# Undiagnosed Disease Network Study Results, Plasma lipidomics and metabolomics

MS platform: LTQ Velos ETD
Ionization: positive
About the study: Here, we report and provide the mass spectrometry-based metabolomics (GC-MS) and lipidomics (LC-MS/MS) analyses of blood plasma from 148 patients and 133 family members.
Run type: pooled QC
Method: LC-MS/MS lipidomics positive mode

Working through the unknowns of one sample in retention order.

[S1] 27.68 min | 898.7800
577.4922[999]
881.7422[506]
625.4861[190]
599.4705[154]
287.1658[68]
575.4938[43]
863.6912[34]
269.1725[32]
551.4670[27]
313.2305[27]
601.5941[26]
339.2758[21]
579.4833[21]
Tentative composition C57H104NO6+. A better scan would help confirm this. Some main peaks are unassigned, so the spectrum may be mixed.

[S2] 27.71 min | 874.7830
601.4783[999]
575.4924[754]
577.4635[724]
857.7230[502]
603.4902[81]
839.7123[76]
Tentative composition C55H104NO6+. Some main peaks are unassigned, so the spectrum may be mixed.

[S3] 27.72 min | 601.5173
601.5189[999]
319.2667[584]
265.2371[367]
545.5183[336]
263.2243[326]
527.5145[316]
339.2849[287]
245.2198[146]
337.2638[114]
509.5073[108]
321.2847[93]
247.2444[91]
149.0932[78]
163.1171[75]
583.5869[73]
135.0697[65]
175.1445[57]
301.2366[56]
Tentative composition C39H69O4+. A better scan would help confirm this. Some main peaks are unassigned, so the spectrum may be mixed.

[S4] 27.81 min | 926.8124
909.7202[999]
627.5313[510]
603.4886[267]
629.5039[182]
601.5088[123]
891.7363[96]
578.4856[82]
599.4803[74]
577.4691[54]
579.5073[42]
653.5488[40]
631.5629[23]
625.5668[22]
Composition C59H108NO6+; not identified further. A better scan would help confirm this.

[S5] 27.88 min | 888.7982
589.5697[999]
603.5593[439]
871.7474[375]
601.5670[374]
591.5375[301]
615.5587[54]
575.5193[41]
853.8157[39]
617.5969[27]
Composition C56H106NO6+; not identified further. A better scan would help confirm this.

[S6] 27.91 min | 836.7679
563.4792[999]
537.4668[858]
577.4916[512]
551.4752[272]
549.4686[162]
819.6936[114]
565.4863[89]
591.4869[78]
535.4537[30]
Tentative composition C52H102NO6+. A better scan would help confirm this. Some main peaks are unassigned, so the spectrum may be mixed.

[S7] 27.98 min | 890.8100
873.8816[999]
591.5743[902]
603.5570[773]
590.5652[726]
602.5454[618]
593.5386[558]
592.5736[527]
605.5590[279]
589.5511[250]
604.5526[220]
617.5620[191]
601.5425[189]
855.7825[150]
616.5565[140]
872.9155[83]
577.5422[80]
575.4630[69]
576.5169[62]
Tentative composition C56H108NO6+. A better scan would help confirm this.

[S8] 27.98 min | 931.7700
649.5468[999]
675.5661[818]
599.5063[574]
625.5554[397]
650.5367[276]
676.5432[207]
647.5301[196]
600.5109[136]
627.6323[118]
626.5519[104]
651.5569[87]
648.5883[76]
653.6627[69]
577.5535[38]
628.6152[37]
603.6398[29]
Tentative composition C59H104NaO6+. A better scan would help confirm this.
